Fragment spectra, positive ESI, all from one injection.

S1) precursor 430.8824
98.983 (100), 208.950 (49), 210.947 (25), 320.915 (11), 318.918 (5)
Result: Likely inorganic or metal-containing ion. Retention time: 3.3 min.

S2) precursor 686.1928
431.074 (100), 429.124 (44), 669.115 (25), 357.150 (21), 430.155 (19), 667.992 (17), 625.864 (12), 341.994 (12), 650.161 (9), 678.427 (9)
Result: Ion formula probably C29H36NO18+. A better scan would help confirm this. Retention time: 1.3 min.
Assigned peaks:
  m/z 341.994 C8H8NO14+
  m/z 357.150 C24H21O3+
  m/z 429.124 C15H25O14+
  m/z 430.155 C15H28NO13+

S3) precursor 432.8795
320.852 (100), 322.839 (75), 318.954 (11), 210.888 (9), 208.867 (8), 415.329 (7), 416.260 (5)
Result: Likely inorganic or metal-containing ion. A better scan would help confirm this. Retention time: 4.3 min.

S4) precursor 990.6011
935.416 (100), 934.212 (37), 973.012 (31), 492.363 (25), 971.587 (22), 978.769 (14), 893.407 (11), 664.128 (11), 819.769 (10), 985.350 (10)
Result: Ion formula probably C54H85N3NaO12+. This ion alone may not settle the call. Some main peaks are unassigned, so the spectrum may be mixed. Retention time: 2.8 min.

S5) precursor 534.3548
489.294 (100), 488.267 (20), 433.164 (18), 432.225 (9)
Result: Formula candidates: C25H54NNaO7P+ 0.18. Retention time: 2.8 min.

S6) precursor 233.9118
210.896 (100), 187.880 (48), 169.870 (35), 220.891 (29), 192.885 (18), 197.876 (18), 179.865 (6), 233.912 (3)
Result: Likely inorganic or metal-containing ion. Retention time: 1.0 min.

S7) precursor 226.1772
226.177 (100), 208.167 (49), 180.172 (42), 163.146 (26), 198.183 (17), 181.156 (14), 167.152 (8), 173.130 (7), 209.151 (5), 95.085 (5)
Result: Neutral losses: H2O to 208.167, CO to 198.183, CH3NO to 181.156, CH2O2 to 180.172. Retention time: 4.1 min.

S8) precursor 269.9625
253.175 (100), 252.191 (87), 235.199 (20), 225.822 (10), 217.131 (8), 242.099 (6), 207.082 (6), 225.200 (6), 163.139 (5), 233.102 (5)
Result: Likely inorganic or metal-containing ion. A better scan would help confirm this. Retention time: 2.3 min.

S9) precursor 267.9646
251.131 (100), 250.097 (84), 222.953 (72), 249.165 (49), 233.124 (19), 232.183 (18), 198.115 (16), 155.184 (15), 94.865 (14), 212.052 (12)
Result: Likely inorganic or metal-containing ion. A better scan would help confirm this. Retention time: 1.5 min.

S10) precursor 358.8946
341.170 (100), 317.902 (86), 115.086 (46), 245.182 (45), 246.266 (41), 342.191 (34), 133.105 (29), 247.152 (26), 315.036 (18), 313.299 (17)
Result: Likely inorganic or metal-containing ion. A better scan would help confirm this. Retention time: 1.9 min.

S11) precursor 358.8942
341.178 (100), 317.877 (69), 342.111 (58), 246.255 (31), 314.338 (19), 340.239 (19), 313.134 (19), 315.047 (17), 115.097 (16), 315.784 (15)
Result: Likely inorganic or metal-containing ion. A better scan would help confirm this. Retention time: 0.9 min.

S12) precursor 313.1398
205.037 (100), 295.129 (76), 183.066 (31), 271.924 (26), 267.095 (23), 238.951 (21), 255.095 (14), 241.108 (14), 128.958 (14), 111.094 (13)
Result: Formula candidates: C14H21N2O6+ 0.64. The first would be C14H20N2O6 as [M+H]+. Assuming C14H21N2O6+: fragment formulas: 295.129 C14H19N2O5+, 241.108 C12H17O5+, 183.066 C9H11O4+. Neutral losses: H2O to 295.129. Retention time: 1.2 min.

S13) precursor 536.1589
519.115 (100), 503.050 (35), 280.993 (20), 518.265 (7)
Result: Likely siloxane background ion. A better scan would help confirm this. Retention time: 3.9 min.

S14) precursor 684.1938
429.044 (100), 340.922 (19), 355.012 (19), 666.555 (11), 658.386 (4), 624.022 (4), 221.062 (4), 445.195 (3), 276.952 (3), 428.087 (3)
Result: Likely siloxane background ion. A better scan would help confirm this. Retention time: 4.1 min.

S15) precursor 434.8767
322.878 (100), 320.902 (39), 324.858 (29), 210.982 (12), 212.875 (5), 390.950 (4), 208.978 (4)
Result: Likely inorganic or metal-containing ion. Retention time: 1.5 min.

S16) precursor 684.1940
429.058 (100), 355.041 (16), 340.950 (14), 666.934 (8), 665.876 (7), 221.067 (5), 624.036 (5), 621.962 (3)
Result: Likely siloxane background ion. A better scan would help confirm this. Retention time: 0.6 min.

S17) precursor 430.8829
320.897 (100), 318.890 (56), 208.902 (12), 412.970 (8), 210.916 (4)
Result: Likely inorganic or metal-containing ion. A better scan would help confirm this. Retention time: 1.1 min.

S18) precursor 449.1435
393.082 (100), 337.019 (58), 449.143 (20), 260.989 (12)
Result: Formula candidates: C22H25O10+ 0.76. Assuming C22H25O10+: fragment formulas: 393.082 C18H17O10+, 337.019 C14H9O10+, 260.989 C8H5O10+. Neutral losses: C4H8 to 393.082. Retention time: 2.7 min.

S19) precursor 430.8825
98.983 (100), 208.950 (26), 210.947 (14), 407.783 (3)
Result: Likely inorganic or metal-containing ion. Retention time: 2.1 min.

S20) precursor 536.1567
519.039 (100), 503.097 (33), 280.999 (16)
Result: Likely siloxane background ion. A better scan would help confirm this. Retention time: 2.5 min.

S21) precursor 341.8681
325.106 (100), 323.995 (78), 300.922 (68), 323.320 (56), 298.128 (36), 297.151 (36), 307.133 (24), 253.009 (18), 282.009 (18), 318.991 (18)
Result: Likely inorganic or metal-containing ion. A better scan would help confirm this. Retention time: 1.0 min.

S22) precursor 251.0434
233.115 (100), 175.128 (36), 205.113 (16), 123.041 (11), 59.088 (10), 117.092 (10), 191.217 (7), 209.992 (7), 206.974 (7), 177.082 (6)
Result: Likely inorganic or metal-containing ion. A better scan would help confirm this. Retention time: 2.3 min.

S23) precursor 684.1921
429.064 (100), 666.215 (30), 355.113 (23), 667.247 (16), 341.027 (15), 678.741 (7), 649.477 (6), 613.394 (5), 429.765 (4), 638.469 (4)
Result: Likely siloxane background ion. A better scan would help confirm this. Retention time: 2.6 min.

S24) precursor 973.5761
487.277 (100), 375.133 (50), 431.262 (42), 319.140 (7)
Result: Ion formula probably C54H82N2NaO12+. A better scan would help confirm this. Retention time: 2.7 min.

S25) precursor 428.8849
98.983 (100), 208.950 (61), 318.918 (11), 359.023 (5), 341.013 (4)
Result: Likely inorganic or metal-containing ion. Retention time: 3.3 min.

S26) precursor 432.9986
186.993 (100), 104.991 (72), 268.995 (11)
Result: Probably not a sample metabolite as such: salt cluster ion, C10H15O10Na6+. Retention time: 3.1 min.

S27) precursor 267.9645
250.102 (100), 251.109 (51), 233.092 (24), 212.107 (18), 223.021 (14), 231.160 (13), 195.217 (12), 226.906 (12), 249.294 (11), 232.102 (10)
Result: Likely inorganic or metal-containing ion. A better scan would help confirm this. Retention time: 2.5 min.

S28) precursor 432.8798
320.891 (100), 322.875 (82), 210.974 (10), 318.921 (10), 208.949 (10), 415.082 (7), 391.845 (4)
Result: Likely inorganic or metal-containing ion. A better scan would help confirm this. Retention time: 1.1 min.

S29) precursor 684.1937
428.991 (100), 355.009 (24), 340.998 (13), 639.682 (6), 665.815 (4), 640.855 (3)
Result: Likely siloxane background ion. A better scan would help confirm this. Retention time: 1.5 min.

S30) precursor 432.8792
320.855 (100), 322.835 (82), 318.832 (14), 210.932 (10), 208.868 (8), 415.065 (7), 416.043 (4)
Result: Likely inorganic or metal-containing ion. A better scan would help confirm this. Retention time: 2.1 min.

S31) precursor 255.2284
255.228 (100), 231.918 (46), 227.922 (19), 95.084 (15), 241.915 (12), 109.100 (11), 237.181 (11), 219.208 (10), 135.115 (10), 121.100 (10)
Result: Neutral losses: 2 H2O to 219.208. Retention time: 1.6 min.

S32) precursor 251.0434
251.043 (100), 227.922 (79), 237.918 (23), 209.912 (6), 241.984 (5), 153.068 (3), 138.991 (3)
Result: Likely inorganic or metal-containing ion. Retention time: 0.9 min.

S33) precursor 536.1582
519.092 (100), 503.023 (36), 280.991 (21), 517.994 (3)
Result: Likely siloxane background ion. A better scan would help confirm this. Retention time: 1.5 min.

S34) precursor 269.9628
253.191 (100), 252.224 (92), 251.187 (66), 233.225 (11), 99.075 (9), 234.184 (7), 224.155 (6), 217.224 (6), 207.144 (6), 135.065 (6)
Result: Likely inorganic or metal-containing ion. A better scan would help confirm this. Retention time: 1.3 min.

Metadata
Sample origin: Homo sapiens
Mass spectrometer: LTQ Orbitrap Velos
Preparation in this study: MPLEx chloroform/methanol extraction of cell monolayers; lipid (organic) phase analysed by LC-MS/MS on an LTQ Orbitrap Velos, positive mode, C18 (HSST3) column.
Treatment: mock infection
Strain: Calu-3
Extract: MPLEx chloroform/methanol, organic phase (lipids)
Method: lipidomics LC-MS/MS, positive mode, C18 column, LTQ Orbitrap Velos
Time: 7 h
Material: cultured lung cells, lipid extract
Dataset: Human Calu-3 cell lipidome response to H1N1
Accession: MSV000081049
